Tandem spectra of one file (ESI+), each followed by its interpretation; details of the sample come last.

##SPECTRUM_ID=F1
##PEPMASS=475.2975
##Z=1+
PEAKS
- 251.0471   80 (C12H12O4P+)
- 307.1094   69 (C16H20O4P+ (loss of C12H24))
- 363.1727   100 (C20H28O4P+ (loss of C8H16))
- 419.2351   15 (C24H36O4P+ (loss of C4H8))
Result: [M+H]+ of C28H43O4P; best candidate, uncertain: bis(2,4-ditert-butylphenyl) hydrogen phosphate, CC(C)(C)c1ccc(OP(=O)(O)Oc2ccc(C(C)(C)C)cc2C(C)(C)C)c(C(C)(C)C)c1. Class: Organic phosphoric acids and derivatives. (p = 0.51). Retention 6.3 min.
Candidates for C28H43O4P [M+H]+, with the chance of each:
- bis(2,4-ditert-butylphenyl) hydrogen phosphate, CC(C)(C)c1ccc(OP(=O)(O)Oc2ccc(C(C)(C)C)cc2C(C)(C)C)c(C(C)(C)C)c1 0.51
- other 0.49

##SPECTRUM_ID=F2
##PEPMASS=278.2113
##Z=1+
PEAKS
- 151.0631   19 (C8H9NO2+•)
- 166.0866   60 (C9H12NO2+ (loss of C8H16))
- 278.2117   100 (precursor)
Result: [M+H]+ of C17H27NO2: 2-Ethylhexyl 4-(dimethylamino)benzoate, CCCCC(CC)COC(=O)c1ccc(N(C)C)cc1. Class: Benzene and substituted derivatives. (p = 0.93). Retention 6.3 min.
Candidates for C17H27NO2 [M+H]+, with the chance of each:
- 2-Ethylhexyl 4-(dimethylamino)benzoate, CCCCC(CC)COC(=O)c1ccc(N(C)C)cc1 0.93
- other 0.07

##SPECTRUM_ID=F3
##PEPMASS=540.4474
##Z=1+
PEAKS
- 89.0599   100
- 133.0862   80
- 177.1125   21
- 221.1387   4
- 239.1488   5 (C10H23O6+)
- 283.1753   5 (C12H27O7+)
- 327.2017   47 (C14H31O8+)
Result: [M+NH4]+ of C28H58O8; a weak lead is CCCCCCCCCCCCCCOCCOCCOCCOCCOCCOCCOCCO or something close to it. Class: Organooxygen compounds. (p = 0.61). Retention 6.3 min.
Candidates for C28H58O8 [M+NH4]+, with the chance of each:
- CCCCCCCCCCCCCCOCCOCCOCCOCCOCCOCCOCCO 0.61
- other 0.39

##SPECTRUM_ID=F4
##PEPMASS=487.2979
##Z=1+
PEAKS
- 263.0470   39 (C13H12O4P+)
- 319.1097   51 (C17H20O4P+ (loss of C12H24))
- 375.1726   100 (C21H28O4P+ (loss of C8H16))
- 431.2351   19 (C25H36O4P+ (loss of C4H8))
Result: [M+H]+ of C29H43O4P; best candidate, uncertain: CC(C)(C)c1cc2c(c(C(C)(C)C)c1)OP(=O)(O)Oc1c(cc(C(C)(C)C)cc1C(C)(C)C)C2. Class: Organic phosphoric acids and derivatives. (p = 0.54). Retention 6.3 min.
Candidates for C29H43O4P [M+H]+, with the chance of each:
- CC(C)(C)c1cc2c(c(C(C)(C)C)c1)OP(=O)(O)Oc1c(cc(C(C)(C)C)cc1C(C)(C)C)C2 0.54
- CC(C)(C)c1ccc2c(C(C)(C)C)c1Cc1c(C(C)(C)C)ccc(c1C(C)(C)C)OP(=O)(O)O2 0.04
- COP1(=O)Oc2c(cc(C(C)(C)C)cc2C(C)(C)C)-c2cc(C(C)(C)C)cc(C(C)(C)C)c2O1 0.04
- CC(C)(C)c1cc2c(c(C(C)(C)C)c1)Cc1c(cc(C(C)(C)C)cc1C(C)(C)C)OP(=O)(O)O2 0.04
- other 0.34

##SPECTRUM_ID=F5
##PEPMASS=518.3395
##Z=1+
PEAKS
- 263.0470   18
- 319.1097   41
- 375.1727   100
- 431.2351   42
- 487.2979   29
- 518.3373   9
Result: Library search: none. Tentative formulas, best first: C30H49NO4P+ 0.37. Mass differences fit CH5N to 487.2979. Retention 6.4 min.

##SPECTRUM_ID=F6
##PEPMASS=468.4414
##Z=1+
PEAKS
- 81.0702   4 (C6H9+)
- 84.0810   4 (C5H10N+)
- 85.0651   5 (C5H9O+)
- 95.0857   4 (C7H11+)
- 102.0915   17 (C5H12NO+)
- 123.1171   5 (C9H15+)
- 311.2944   51 (C20H39O2+ (loss of C9H19NO))
- 328.3213   9 (C20H42NO2+ (loss of C9H16O))
- 368.3531   73 (C23H46NO2+ (loss of C6H12O))
- 375.3629   10 (C26H47O+ (loss of C3H11NO2))
- 468.4419   100 (precursor)
Result: [M+H]+ of C29H57NO3; probably CCCCCCCCCCCCCCCCCC(=O)OCCN1C(C)(C)CC(O)CC1(C)C or a near isomer. Class: Fatty Acyls. (p = 0.70). Retention 6.4 min.
Candidates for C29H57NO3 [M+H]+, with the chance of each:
- CCCCCCCCCCCCCCCCCC(=O)OCCN1C(C)(C)CC(O)CC1(C)C 0.70
- other 0.30

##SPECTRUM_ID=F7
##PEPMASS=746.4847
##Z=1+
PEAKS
- 83.0494   34 (C5H7O+)
- 107.0493   40 (C7H7O+)
- 149.0600   37 (C9H9O2+)
- 163.1120   65 (C11H15O+)
- 173.0812   55 (C8H13O4+)
- 219.1747   35 (C15H23O+)
- 259.1695   100 (C17H23O2+)
- 267.1229   62 (C14H19O5+)
- 321.1335   77 (C17H21O6+)
- 323.1855   38 (C18H27O5+)
- 339.1444   44 (C17H23O7+)
- 377.1964   55 (C21H29O6+)
- 395.2070   56 (C21H31O7+)
- 415.1755   30 (C23H27O7+)
- 487.1970   75
- 527.3011   32 (C31H43O7+)
- 543.2595   72
- 599.3223   75
Result: C42H68NO10+; most likely C42H64O10 as [M+NH4]+. No structure assigned. Class: Benzene and substituted derivatives. (p = 0.88). Retention 6.4 min.
Candidates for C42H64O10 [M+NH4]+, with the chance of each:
- CC(C)(C)c1cc(CCC(=O)OCC(CO)(COC(=O)CCO)COC(=O)CCc2cc(C(C)(C)C)c(O)c(C(C)(C)C)c2)cc(C(C)(C)C)c1O (in silico) 0.06
- CC(C)(C)c1cc(CCC(=O)OCC(CO)(COCCC(=O)O)COC(=O)CCc2cc(C(C)(C)C)c(O)c(C(C)(C)C)c2)cc(C(C)(C)C)c1O (in silico) 0.06
- other 0.88

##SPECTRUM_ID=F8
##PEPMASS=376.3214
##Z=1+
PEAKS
- 121.0650   100 (C8H9O+)
- 138.0916   36 (C8H12NO+)
- 376.3215   24 (precursor)
Result: [M+H]+ of C24H41NO2; probably N-[2-(4-hydroxyphenyl)ethyl]hexadecanamide, CCCCCCCCCCCCCCCC(=O)NCCc1ccc(O)cc1 or a near isomer. (p = 0.85). Retention 6.4 min.
Candidates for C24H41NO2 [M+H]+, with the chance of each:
- N-[2-(4-hydroxyphenyl)ethyl]hexadecanamide, CCCCCCCCCCCCCCCC(=O)NCCc1ccc(O)cc1 0.49
- other 0.51

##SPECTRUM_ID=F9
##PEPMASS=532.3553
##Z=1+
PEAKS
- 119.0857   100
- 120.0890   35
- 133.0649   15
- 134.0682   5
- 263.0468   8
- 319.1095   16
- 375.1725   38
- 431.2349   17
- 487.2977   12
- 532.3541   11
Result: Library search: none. No formula scored well. Mass differences fit C2H7N to 487.2977. Low-mass fragments fit 119.0857 C9H11+. Retention 6.4 min.

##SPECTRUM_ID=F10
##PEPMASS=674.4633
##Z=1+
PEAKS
- 83.0493   11 (C5H7O+)
- 101.0598   5 (C5H9O2+)
- 107.0492   13 (C7H7O+ hydroxybenzyl)
- 149.0599   11 (C9H9O2+)
- 159.0805   3
- 161.0810   5 (C7H13O4+)
- 163.1118   26 (C11H15O+)
- 219.1746   13 (C15H23O+)
- 267.1227   100 (C14H19O5+)
- 323.1854   89 (C18H27O5+)
- 379.2482   4 (C22H35O5+)
- 415.1754   36
- 433.1859   21 (C23H29O8+)
- 471.2382   29
- 489.2485   14 (C27H37O8+ (loss of C12H27N))
- 527.3005   32
- 545.3109   5 (C31H45O8+ (loss of C8H19N))
Result: [M+NH4]+ of C39H60O8, probably CC(C)(C)c1cc(CCC(=O)OCC(CO)(CO)COC(=O)CCc2cc(C(C)(C)C)c(O)c(C(C)(C)C)c2)cc(C(C)(C)C)c1O. Class: Benzene and substituted derivatives. (p = 0.77). Retention 6.4 min.
Candidates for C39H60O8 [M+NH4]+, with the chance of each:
- CC(C)(C)c1cc(CCC(=O)OCC(CO)(CO)COC(=O)CCc2cc(C(C)(C)C)c(O)c(C(C)(C)C)c2)cc(C(C)(C)C)c1O 0.77
- other 0.23

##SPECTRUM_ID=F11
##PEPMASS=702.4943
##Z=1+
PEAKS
- 77.0158   5
- 110.9822   6
- 133.0861   7
- 165.8411   5
- 203.1073   11 (C13H15O2+)
- 259.1698   100 (C17H23O2+)
- 260.1726   22
- 261.1754   11
- 267.1239   45 (C14H19O5+)
- 323.1861   45 (C18H27O5+)
- 415.1752   25
- 433.1844   8 (C23H29O8+)
- 471.2386   22
- 489.2509   11 (C27H37O8+)
- 527.3017   24
- 545.3116   8 (C31H45O8+ (loss of C10H23N))
Result: [M+NH4]+ of C41H64O8; a weak lead is COCC(COC)(COC(=O)CCc1cc(C(C)(C)C)c(O)c(C(C)(C)C)c1)COC(=O)CCc1cc(C(C)(C)C)c(O)c(C(C)(C)C)c1 or something close to it. (p = 0.50). Retention 6.5 min.

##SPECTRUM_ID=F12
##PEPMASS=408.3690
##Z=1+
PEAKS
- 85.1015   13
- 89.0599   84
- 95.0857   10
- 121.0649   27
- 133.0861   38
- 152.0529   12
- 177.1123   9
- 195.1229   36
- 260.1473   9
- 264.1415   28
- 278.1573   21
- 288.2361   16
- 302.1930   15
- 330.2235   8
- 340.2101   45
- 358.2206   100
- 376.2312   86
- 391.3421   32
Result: Composition C22H50NO5+; not identified further. This scan alone may not settle the call. Retention 6.5 min.

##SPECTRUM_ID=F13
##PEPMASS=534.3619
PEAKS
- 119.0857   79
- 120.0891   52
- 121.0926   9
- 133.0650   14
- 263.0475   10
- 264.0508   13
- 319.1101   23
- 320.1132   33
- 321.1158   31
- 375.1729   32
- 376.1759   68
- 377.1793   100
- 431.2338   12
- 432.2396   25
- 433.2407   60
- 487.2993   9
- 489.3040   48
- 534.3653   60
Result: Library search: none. No formula scored well. Mass differences fit C2H7N to 489.3040. Low-mass fragments fit 119.0857 C9H11+. Retention 6.5 min.

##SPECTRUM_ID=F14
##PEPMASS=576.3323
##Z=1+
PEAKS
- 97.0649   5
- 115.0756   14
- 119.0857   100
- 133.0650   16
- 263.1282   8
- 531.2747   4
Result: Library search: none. Tentative formulas, best first: C35H46NO6+ 0.66. If C35H46NO6+: fragments: 531.2747 C33H39O6+, 263.1282 C15H19O4+, 133.0650 C9H9O+, 119.0857 C9H11+, 115.0756 C6H11O2+, 97.0649 C6H9O+. Retention 6.5 min.

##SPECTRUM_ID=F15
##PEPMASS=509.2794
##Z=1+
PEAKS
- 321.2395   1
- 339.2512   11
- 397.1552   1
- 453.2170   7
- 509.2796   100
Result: Best ion formula, uncertain: C29H43NaO4P+. This ion alone may not settle the call. Retention 6.5 min.

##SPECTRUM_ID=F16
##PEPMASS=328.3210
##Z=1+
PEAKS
- 81.0701   8 (C6H9+)
- 83.0857   8 (C6H11+)
- 85.1017   9 (C6H13+)
- 95.0856   17 (C7H11+)
- 97.1013   7 (C7H13+)
- 109.1013   7 (C8H13+)
- 123.1165   5 (C9H15+)
- 131.0684   2
- 268.2992   6 (C18H38N+ (loss of C2H4O2))
- 310.3105   23 (C20H40NO+ (loss of H2O))
- 311.2941   77 (C20H39O2+ (loss of NH3))
- 328.3213   100 (precursor)
Result: [M+H]+ of C20H41NO2; probably NAE 18:0, CCCCCCCCCCCCCCCCCC(=O)NCCO or a near isomer. (p = 0.82). Retention 6.5 min.
Candidates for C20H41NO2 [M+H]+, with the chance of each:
- NAE 18:0, CCCCCCCCCCCCCCCCCC(=O)NCCO 0.82
- other 0.18

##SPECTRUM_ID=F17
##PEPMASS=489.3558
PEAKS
- 81.0702   5 (C6H9+)
- 83.0857   4 (C6H11+)
- 87.0442   3 (C4H7O2+)
- 89.0599   21
- 95.0856   6 (C7H11+)
- 113.0598   13 (C6H9O2+)
- 114.0631   4
- 121.1016   3 (C9H13+)
- 133.0860   15
- 177.1117   4
- 264.0504   3
- 309.2787   40 (C20H37O2+ (loss of C10H12O3))
- 310.2820   3
- 320.1147   3
- 321.1142   3
- 376.1749   5
- 377.1787   10
- 489.3549   100 (precursor)
Result: Best ion formula, uncertain: C30H49O5+. (p = 0.58). Retention 6.5 min.

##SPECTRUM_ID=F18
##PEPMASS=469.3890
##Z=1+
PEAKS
- 81.0701   33 (C6H9+)
- 83.0857   29 (C6H11+)
- 85.0286   54 (C4H5O2+)
- 93.0699   14 (C7H9+)
- 95.0856   34 (C7H11+)
- 97.1013   29 (C7H13+)
- 107.0856   16 (C8H11+)
- 109.1013   27 (C8H13+)
- 119.0856   16 (C9H11+)
- 121.1012   20 (C9H13+)
- 133.1013   20 (C10H13+)
- 135.1169   18 (C10H15+)
- 147.1169   15 (C11H15+)
- 149.1327   14 (C11H17+)
- 291.2318   19
- 397.3467   18 (C28H45O+ (loss of H8O4))
- 415.3574   100 (C28H47O2+ (loss of 3 H2O))
- 433.3680   40 (C28H49O3+ (loss of 2 H2O))
Result: Best ion formula, uncertain: C28H53O5+. This scan alone may not settle the call. (p = 0.72). Retention 6.6 min.

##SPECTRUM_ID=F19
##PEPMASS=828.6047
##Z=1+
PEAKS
- 89.0599   19 (C4H9O2+)
- 133.0861   12 (C6H13O3+)
- 177.1127   3
- 309.2786   100 (C20H37O2+)
Result: [M+NH4]+ of C42H82O14; a weak lead is CCCCCCCCC=CCCCCCCCC(=O)OCCOCCOCCOCCOCCOCCOCCOCCOCCOCCOCCOCCO or something close to it. (p = 0.68). Retention 6.6 min.
Candidates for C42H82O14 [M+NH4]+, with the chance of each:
- CCCCCCCCC=CCCCCCCCC(=O)OCCOCCOCCOCCOCCOCCOCCOCCOCCOCCOCCOCCO 0.68
- other 0.32

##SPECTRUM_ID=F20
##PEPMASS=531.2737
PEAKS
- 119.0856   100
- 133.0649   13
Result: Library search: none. Tentative formulas, best first: C33H39O6+ 0.74; C25H43N2O8S+ 0.14. If C33H39O6+: assigned ions: 133.0649 C9H9O+, 119.0856 C9H11+. Retention 6.6 min.

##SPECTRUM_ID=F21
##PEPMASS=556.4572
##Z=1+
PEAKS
- 81.0700   81 (C6H9+)
- 83.0857   68 (C6H11+)
- 95.0856   84 (C7H11+)
- 97.1012   80 (C7H13+)
- 101.0597   100 (C5H9O2+)
- 109.1012   54 (C8H13+)
- 111.0441   80 (C6H7O2+)
- 111.1168   41 (C8H15+)
- 121.1012   46 (C9H13+)
- 129.0546   81 (C6H9O3+)
- 147.0652   36 (C6H11O4+)
- 223.1694   54 (C14H23O2+)
- 343.2635   67
- 391.3573   67 (C26H47O2+ (loss of C6H15NO4))
- 467.3884   41 (C32H51O2+ (loss of H11NO4))
- 485.3991   37 (C32H53O3+ (loss of H9NO3))
- 503.4098   91 (C32H55O4+ (loss of 2 H2O + NH3))
- 521.4201   100 (C32H57O5+ (loss of H2O + NH3))
Result: C32H62NO6+; most likely C32H58O6 as [M+NH4]+. No structure assigned. (p = 0.89). Retention 6.7 min.

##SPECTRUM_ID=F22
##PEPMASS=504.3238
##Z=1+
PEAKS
- 263.0468   22 (C13H12O4P+)
- 319.1094   44 (C17H20O4P+ (loss of C12H27N))
- 375.1723   100 (C21H28O4P+ (loss of C8H19N))
- 431.2348   48 (C25H36O4P+ (loss of C4H11N))
- 487.2975   30 (C29H44O4P+ (loss of NH3))
Result: [M+NH4]+ of C29H43O4P; best candidate, uncertain: CC(C)(C)c1cc2c(c(C(C)(C)C)c1)OP(=O)(O)Oc1c(cc(C(C)(C)C)cc1C(C)(C)C)C2. (p = 0.63). Retention 6.7 min.
Candidates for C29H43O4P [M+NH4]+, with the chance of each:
- CC(C)(C)c1cc2c(c(C(C)(C)C)c1)OP(=O)(O)Oc1c(cc(C(C)(C)C)cc1C(C)(C)C)C2 0.63
- other 0.37

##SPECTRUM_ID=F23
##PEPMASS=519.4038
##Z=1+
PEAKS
- 81.0701   22 (C6H9+)
- 93.0701   12 (C7H9+)
- 95.0856   24 (C7H11+)
- 99.0442   35 (C5H7O2+)
- 109.1013   16 (C8H13+)
- 117.0546   11 (C5H9O3+)
- 119.0858   12 (C9H11+)
- 121.1013   14 (C9H13+)
- 149.1327   12 (C11H17+)
- 320.1122   12
- 375.1723   16
- 376.1757   43
- 403.3578   30 (C27H47O2+ (loss of C5H8O3))
- 432.2383   22
- 465.3729   25 (C32H49O2+ (loss of 3 H2O))
- 488.3008   16
- 501.3943   49 (C32H53O4+ (loss of H2O))
- 519.4019   100 (precursor)
Result: Best ion formula, uncertain: C32H55O5+. (p = 0.62). Retention 6.7 min.

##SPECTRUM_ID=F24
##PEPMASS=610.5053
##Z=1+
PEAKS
- 79.0545   27 (C6H7+)
- 81.0701   82 (C6H9+)
- 83.0857   27 (C6H11+)
- 93.0699   33 (C7H9+)
- 95.0857   100 (C7H11+)
- 97.1012   36 (C7H13+)
- 107.0852   33 (C8H11+)
- 109.1014   57 (C8H13+)
- 121.1013   51 (C9H13+)
- 123.1169   26 (C9H15+)
- 125.0961   30 (C8H13O+)
- 135.1169   32 (C10H15+)
- 139.1118   28 (C9H15O+)
- 173.1327   26 (C13H17+)
- 277.2160   42 (C18H29O2+)
- 279.2323   66 (C18H31O2+)
- 557.4576   80 (C36H61O4+ (loss of 2 H2O + NH3))
- 575.4658   38 (C36H63O5+ (loss of H2O + NH3))
Result: Tentatively the lipid FA 36:4;O4 (C36H64O6, [M+NH4]+). (p = 0.51). Retention 6.8 min.

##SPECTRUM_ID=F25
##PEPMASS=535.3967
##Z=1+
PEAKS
- 81.0702   4
- 95.0857   5 (C7H11+)
- 223.0575   4
- 255.1569   100 (C12H24NaO4+)
- 277.2162   8 (C18H29O2+)
- 303.2291   3
- 313.2735   14 (C19H37O3+)
- 535.3975   27 (precursor)
Result: C30H56NaO6+; most likely C30H56O6 as [M+Na]+. No structure assigned. This scan alone may not settle the call. (p = 0.73). Retention 6.8 min.

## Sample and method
Organism or sample type: Homo sapiens
MS platform: Q Exactive
Study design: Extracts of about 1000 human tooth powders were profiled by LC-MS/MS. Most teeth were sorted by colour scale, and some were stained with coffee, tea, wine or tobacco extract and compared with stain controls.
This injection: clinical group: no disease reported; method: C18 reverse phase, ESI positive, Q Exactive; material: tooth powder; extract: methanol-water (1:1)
Study: phase2 1000 teeth
MassIVE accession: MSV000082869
